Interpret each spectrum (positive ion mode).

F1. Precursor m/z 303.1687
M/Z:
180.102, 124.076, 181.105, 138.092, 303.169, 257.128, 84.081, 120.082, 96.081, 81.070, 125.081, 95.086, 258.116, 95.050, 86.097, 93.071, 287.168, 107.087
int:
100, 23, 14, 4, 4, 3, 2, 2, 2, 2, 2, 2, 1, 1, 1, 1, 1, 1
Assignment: Ion formula probably C17H23N2O3+. Confidence 0.53. Retention 3.1 min.
Fragment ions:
  303.169: C17H23N2O3+ (precursor)
  180.102: C10H14NO2+
  124.076: C7H10NO+

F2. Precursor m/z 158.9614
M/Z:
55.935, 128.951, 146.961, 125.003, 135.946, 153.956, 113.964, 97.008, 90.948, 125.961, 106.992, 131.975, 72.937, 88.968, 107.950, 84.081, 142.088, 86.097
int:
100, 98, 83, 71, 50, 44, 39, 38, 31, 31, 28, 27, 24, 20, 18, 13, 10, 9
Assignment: Likely inorganic or metal-containing ion. Confidence 0.80. Retention 2.9 min.

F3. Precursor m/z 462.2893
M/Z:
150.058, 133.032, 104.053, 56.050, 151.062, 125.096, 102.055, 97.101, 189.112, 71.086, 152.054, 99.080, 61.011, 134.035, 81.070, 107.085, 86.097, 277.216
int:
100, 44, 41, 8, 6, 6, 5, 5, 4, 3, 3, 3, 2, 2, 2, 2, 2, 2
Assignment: Ion formula probably C23H44NO6S+. Confidence 0.72. Retention 3.0 min.
Fragment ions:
  189.112: C9H17O4+
  150.058: C5H12NO2S+
  133.032: C5H9O2S+
  125.096: C8H13O+
  104.053: C4H10NS+
  102.055: C4H8NO2+
  97.101: C7H13+
  56.050: C3H6N+

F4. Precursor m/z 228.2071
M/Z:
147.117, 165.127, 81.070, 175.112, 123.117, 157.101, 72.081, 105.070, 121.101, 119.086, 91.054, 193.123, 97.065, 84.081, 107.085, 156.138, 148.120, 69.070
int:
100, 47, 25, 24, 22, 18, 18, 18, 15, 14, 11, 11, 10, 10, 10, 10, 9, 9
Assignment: Ion formula probably C12H26N3O+. The call may need more than this one scan. Retention 2.9 min.

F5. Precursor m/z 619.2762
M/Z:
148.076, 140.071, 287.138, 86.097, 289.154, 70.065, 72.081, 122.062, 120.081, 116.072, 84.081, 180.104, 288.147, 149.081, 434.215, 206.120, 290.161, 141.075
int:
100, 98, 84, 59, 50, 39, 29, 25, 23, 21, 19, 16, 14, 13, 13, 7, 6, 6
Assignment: Likely formula C33H38N4O8 ([M+H]+, ion C33H39N4O8+). Class: Tetrapyrroles and derivatives. This scan alone may not settle the call. Confidence 0.85. Retention 3.1 min.
Fragment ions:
  290.161: C13H24NO6+
  289.154: C16H21N2O3+
  287.138: C16H19N2O3+
  148.076: C9H10NO+
  140.071: C7H10NO2+
  120.081: C8H10N+
  86.097: C5H12N+
  84.081: C5H10N+
  72.081: C4H10N+
  70.065: C4H8N+
Structure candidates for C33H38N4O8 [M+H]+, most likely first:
  16% C=CC1=C(C)C(Cc2[nH]c(C3c4[nH]c(CC5NC(=O)C(C)=C5CCO)c(C)c4C(=O)C3C(=O)O)c(CCC(=O)O)c2C)NC1=O (in silico)
  84% none of these

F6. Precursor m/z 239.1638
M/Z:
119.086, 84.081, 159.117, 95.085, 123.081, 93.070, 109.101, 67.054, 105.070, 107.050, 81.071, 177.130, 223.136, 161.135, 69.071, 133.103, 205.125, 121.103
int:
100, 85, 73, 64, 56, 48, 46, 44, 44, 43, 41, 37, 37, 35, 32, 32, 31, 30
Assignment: By mass alone: 121.103 C9H13+, 119.086 C9H11+, 109.101 C8H13+, 107.050 C7H7O+, 105.070 C8H9+, 95.085 C7H11+, 93.070 C7H9+, 81.071 C6H9+, 69.071 C5H9+, 67.054 C5H7+. Retention 3.0 min.

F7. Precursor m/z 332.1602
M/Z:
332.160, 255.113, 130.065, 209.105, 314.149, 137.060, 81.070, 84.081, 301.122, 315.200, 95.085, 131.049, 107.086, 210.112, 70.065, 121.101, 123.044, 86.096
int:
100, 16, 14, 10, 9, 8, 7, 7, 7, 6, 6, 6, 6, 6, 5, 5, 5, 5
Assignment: Likely formula C17H21N3O4 ([M+H]+, ion C17H22N3O4+). This scan alone may not settle the call. Confidence 0.77. Retention 3.0 min.
Fragment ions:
  332.160: C17H22N3O4+ (precursor)
  314.149: C17H20N3O3+ loss of H2O
  255.113: C15H15N2O2+ loss of C2H7NO2
  210.112: C11H16NO3+
  137.060: C8H9O2+
  131.049: C9H7O+
  130.065: C9H8N+
  123.044: C7H7O2+
  121.101: C9H13+
  107.086: C8H11+
  95.085: C7H11+
  86.096: C5H12N+
  84.081: C5H10N+
  81.070: C6H9+
  70.065: C4H8N+
Structure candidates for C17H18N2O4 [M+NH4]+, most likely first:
  15% DMCM, CCc1c(C(=O)OC)ncc2[nH]c3cc(OC)c(OC)cc3c12
  85% none of these

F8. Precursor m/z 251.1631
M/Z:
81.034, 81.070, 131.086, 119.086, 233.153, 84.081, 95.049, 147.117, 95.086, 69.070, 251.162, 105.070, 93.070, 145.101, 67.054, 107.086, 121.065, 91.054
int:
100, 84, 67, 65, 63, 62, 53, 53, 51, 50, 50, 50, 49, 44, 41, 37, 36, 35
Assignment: Mass differences fit H2O to 233.153. By mass alone: 147.117 C11H15+, 145.101 C11H13+, 131.086 C10H11+, 119.086 C9H11+, 107.086 C8H11+, 105.070 C8H9+, 95.086 C7H11+, 93.070 C7H9+, 91.054 C7H7+, 84.081 C5H10N+, 81.070 C6H9+, 69.070 C5H9+, 67.054 C5H7+. Retention 3.0 min.

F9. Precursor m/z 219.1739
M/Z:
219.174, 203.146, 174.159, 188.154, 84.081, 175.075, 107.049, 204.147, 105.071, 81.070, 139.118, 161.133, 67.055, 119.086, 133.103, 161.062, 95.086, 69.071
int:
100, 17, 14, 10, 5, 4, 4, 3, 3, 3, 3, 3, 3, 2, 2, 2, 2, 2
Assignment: By mass alone: 161.133 C12H17+, 119.086 C9H11+, 105.071 C8H9+, 95.086 C7H11+, 81.070 C6H9+, 69.071 C5H9+, 67.055 C5H7+. Retention 2.9 min.

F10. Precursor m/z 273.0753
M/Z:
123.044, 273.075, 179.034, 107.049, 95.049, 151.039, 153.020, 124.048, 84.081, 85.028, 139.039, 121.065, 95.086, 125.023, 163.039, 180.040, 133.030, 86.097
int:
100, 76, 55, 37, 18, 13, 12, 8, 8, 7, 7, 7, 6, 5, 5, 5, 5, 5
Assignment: [M+H]+ of C15H12O5; a weak lead is BIDD:ER0071, O=C1c2c(O)cc(O)cc2OCC1c1ccc(O)cc1 or something close to it. Class: Isoflavonoids. Confidence 0.51. Retention 2.9 min.
Fragment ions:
  273.075: C15H13O5+ (precursor)
  179.034: C9H7O4+ loss of C6H6O
  163.039: C9H7O3+
  151.039: C8H7O3+
  139.039: C7H7O3+
  125.023: C6H5O3+
  123.044: C7H7O2+
  121.065: C8H9O+
  107.049: C7H7O+
  95.049: C6H7O+
  85.028: C4H5O2+
Structure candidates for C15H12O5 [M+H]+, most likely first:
  27% BIDD:ER0071, O=C1c2c(O)cc(O)cc2OCC1c1ccc(O)cc1
  23% 6-Hydroxydihydrodaidzein, O=C1c2cc(O)c(O)cc2OCC1c1ccc(O)cc1
  7% 7,8-dihydroxy-3-(4-hydroxyphenyl)-3,4-dihydrochromen-2-one, O=C1Oc2c(ccc(O)c2O)CC1c1ccc(O)cc1
  5% 8-Hydroxydihydrodaidzein, O=C1c2ccc(O)c(O)c2OCC1c1ccc(O)cc1
  38% none of these

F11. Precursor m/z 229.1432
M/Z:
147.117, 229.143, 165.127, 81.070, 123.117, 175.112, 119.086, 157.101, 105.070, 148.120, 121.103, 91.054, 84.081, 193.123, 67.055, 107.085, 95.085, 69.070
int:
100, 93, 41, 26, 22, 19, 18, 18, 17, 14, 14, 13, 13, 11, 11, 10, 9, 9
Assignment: Mass differences fit 2 H2O to 193.123, 3 H2O to 175.112, CH2O2 + H2O to 165.127. By mass alone: 123.117 C9H15+, 107.085 C8H11+, 95.085 C7H11+, 84.081 C5H10N+, 81.070 C6H9+, 69.070 C5H9+, 67.055 C5H7+. Retention 2.9 min.

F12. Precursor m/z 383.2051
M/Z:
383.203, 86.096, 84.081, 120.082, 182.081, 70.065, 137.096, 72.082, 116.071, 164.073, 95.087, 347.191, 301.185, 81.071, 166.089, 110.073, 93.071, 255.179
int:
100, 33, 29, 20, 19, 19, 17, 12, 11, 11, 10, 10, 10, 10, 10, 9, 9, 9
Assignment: By mass alone: 116.071 C5H10NO2+, 95.087 C7H11+, 93.071 C7H9+, 86.096 C5H12N+, 84.081 C5H10N+, 81.071 C6H9+, 72.082 C4H10N+, 70.065 C4H8N+. Retention 3.0 min.

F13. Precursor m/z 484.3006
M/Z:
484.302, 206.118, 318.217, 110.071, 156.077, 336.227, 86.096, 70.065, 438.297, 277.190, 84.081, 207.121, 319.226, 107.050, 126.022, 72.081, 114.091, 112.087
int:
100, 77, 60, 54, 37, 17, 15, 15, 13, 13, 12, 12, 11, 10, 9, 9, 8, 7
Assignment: Mass differences fit CH2O2 to 438.297. By mass alone: 107.050 C7H7O+, 86.096 C5H12N+, 84.081 C5H10N+, 72.081 C4H10N+, 70.065 C4H8N+. Tentative formulas, best first: C24H42N3O7+ 0.34. Retention 2.9 min.

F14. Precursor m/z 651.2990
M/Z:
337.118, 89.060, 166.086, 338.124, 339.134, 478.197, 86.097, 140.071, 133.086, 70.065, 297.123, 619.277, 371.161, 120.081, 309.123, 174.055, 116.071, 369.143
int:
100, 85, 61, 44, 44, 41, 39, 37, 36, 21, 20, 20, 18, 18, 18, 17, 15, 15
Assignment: Likely formula C34H42N4O9 ([M+H]+, ion C34H43N4O9+). Confidence 0.84. Retention 3.0 min.
Fragment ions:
  619.277: C33H39N4O8+ loss of CH4O
  478.197: C26H28N3O6+
  339.134: C19H19N2O4+
  337.118: C19H17N2O4+
  309.123: C18H17N2O3+
  297.123: C17H17N2O3+
  174.055: C10H8NO2+
  166.086: C9H12NO2+
  140.071: C7H10NO2+
  120.081: C8H10N+
  116.071: C5H10NO2+
  86.097: C5H12N+
  70.065: C4H8N+

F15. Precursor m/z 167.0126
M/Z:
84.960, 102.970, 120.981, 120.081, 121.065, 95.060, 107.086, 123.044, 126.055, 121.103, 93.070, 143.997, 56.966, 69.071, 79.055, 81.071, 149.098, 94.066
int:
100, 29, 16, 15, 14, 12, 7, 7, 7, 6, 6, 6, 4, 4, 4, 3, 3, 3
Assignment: Reads as calcium adduct ion (CaC5H7N2O2+). This scan alone may not settle the call. Confidence 0.87. Retention 2.9 min.

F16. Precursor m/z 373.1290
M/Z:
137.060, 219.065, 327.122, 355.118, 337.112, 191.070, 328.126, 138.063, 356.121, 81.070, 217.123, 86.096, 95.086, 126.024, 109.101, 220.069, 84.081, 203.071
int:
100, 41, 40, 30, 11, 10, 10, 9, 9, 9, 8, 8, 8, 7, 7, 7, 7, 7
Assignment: Likely formula C20H20O7 ([M+H]+, ion C20H21O7+). Confidence 0.81. Retention 3.1 min.
Fragment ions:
  355.118: C20H19O6+ loss of H2O
  327.122: C19H19O5+ loss of CH2O2
  219.065: C12H11O4+
  217.123: C14H17O2+
  203.071: C12H11O3+
  191.070: C11H11O3+
  137.060: C8H9O2+
  109.101: C8H13+
  95.086: C7H11+
  81.070: C6H9+

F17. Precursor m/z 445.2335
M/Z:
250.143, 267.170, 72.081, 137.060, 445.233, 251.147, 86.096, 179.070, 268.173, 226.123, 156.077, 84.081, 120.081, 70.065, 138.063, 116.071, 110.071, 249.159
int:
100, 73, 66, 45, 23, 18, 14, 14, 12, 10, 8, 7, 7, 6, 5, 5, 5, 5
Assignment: Tentatively JBIR-94, COc1cc(CCC(=O)NCCCCNC(=O)CCc2ccc(O)c(OC)c2)ccc1O (C24H32N2O6, [M+H]+). Class: Phenols. Confidence 0.67. Retention 2.9 min.
Fragment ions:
  445.233: C24H33N2O6+ (precursor)
  267.170: C14H23N2O3+
  250.143: C14H20NO3+
  249.159: C14H21N2O2+
  226.123: C15H16NO+
  179.070: C10H11O3+
  137.060: C8H9O2+
  120.081: C8H10N+
  116.071: C5H10NO2+
  86.096: C5H12N+
  84.081: C5H10N+
  72.081: C4H10N+
  70.065: C4H8N+
Structure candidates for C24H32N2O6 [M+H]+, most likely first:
  67% JBIR-94, COc1cc(CCC(=O)NCCCCNC(=O)CCc2ccc(O)c(OC)c2)ccc1O
  33% none of these

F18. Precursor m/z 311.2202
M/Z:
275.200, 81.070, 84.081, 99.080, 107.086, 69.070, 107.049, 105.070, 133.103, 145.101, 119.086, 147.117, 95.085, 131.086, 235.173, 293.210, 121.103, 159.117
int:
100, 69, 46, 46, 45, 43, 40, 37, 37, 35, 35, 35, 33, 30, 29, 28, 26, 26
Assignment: Mass differences fit H2O to 293.210, 2 H2O to 275.200. By mass alone: 147.117 C11H15+, 119.086 C9H11+, 107.086 C8H11+, 105.070 C8H9+, 95.085 C7H11+, 84.081 C5H10N+, 81.070 C6H9+, 69.070 C5H9+. Retention 2.9 min.

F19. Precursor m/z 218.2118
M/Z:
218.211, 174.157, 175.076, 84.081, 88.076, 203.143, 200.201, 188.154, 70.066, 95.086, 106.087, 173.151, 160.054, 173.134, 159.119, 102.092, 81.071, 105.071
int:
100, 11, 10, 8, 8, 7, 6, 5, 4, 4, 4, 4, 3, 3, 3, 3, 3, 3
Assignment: Ion formula C12H28NO2+; adduct and structure open. Retention 2.9 min.

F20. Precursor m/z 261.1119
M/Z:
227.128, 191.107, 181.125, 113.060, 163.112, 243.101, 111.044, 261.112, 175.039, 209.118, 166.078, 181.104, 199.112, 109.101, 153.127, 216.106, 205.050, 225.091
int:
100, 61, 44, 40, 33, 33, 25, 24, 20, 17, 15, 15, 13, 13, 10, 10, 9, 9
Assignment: Likely formula C15H16O4 ([M+H]+, ion C15H17O4+). Confidence 0.87. Retention 3.1 min.
Fragment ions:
  261.112: C15H17O4+ (precursor)
  243.101: C15H15O3+ loss of H2O
  225.091: C15H13O2+ loss of 2 H2O
  205.050: C11H9O4+ loss of C4H8
  199.112: C14H15O+ loss of CH2O3
  191.107: C12H15O2+ loss of C3H2O2
  175.039: C10H7O3+ loss of C5H10O
  163.112: C11H15O+ loss of C4H2O3
  113.060: C6H9O2+
  111.044: C6H7O2+
  109.101: C8H13+

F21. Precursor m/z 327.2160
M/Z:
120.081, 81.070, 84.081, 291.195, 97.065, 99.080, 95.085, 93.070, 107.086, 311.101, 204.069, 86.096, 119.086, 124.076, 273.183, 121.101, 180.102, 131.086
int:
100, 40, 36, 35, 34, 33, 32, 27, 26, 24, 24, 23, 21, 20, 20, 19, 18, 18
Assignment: Mass differences fit 2 H2O to 291.195, 3 H2O to 273.183. By mass alone: 131.086 C10H11+, 121.101 C9H13+, 120.081 C8H10N+, 119.086 C9H11+, 107.086 C8H11+, 95.085 C7H11+, 93.070 C7H9+, 86.096 C5H12N+, 84.081 C5H10N+, 81.070 C6H9+. Retention 3.0 min.

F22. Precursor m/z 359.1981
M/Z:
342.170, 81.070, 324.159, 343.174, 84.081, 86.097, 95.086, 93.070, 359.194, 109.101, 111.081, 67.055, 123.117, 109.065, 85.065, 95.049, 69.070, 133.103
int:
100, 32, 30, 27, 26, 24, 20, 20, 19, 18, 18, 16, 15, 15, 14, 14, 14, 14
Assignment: Ion formula C20H27N2O4+; adduct and structure open. This scan alone may not settle the call. Confidence 0.94. Retention 3.1 min.
Fragment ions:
  359.194: C20H27N2O4+ (precursor)
  342.170: C20H24NO4+ loss of NH3
  324.159: C20H22NO3+ loss of H2O + NH3
  123.117: C9H15+
  111.081: C7H11O+
  109.101: C8H13+
  109.065: C7H9O+
  95.086: C7H11+
  95.049: C6H7O+
  93.070: C7H9+
  86.097: C5H12N+
  85.065: C5H9O+
  84.081: C5H10N+
  81.070: C6H9+
  69.070: C5H9+
  67.055: C5H7+

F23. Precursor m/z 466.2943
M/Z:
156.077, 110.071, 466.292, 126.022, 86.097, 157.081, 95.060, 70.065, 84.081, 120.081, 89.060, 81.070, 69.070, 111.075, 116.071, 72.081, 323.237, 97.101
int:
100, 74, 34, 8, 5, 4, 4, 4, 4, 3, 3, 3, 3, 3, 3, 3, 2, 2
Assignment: Ion formula probably C24H40N3O6+. Confidence 0.64. Retention 2.9 min.
Fragment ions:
  466.292: C24H40N3O6+ (precursor)
  156.077: C6H10N3O2+
  110.071: C5H8N3+
  95.060: C5H7N2+
  86.097: C5H12N+
  70.065: C4H8N+

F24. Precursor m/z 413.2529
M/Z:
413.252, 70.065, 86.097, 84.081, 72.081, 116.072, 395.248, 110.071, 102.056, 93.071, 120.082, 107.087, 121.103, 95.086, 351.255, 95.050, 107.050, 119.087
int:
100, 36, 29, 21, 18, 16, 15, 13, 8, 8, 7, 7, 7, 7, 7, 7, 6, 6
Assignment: By mass alone: 121.103 C9H13+, 119.087 C9H11+, 107.087 C8H11+, 102.056 C4H8NO2+, 95.086 C7H11+, 95.050 C6H7O+, 93.071 C7H9+, 86.097 C5H12N+, 84.081 C5H10N+, 72.081 C4H10N+, 70.065 C4H8N+. Retention 3.0 min.

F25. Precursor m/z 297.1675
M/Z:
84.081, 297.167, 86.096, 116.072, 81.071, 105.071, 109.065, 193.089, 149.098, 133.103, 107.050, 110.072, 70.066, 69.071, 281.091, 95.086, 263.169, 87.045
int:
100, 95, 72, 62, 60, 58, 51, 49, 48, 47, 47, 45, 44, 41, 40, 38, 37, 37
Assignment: By mass alone: 105.071 C8H9+, 95.086 C7H11+, 87.045 C4H7O2+, 86.096 C5H12N+, 84.081 C5H10N+, 81.071 C6H9+, 70.066 C4H8N+, 69.071 C5H9+. Retention 3.0 min.

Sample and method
Sample origin: Mus musculus
Acquired on: Q-Exactive
Preparation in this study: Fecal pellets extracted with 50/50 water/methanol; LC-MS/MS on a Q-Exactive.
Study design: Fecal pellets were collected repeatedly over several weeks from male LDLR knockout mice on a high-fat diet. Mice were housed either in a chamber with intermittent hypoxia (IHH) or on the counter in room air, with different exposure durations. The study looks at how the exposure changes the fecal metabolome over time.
Run details: latitude and longitude as deposited: 32.84 N, 117.26 W; treatment: room air control; material: feces; dose: 4 weeks; setting: On counter; time: collection 1; cage: 12; extract: 50/50 water/methanol; genotype: LDLR knockout; medium: high-fat diet
Project: Mouse Fecal Metabolites
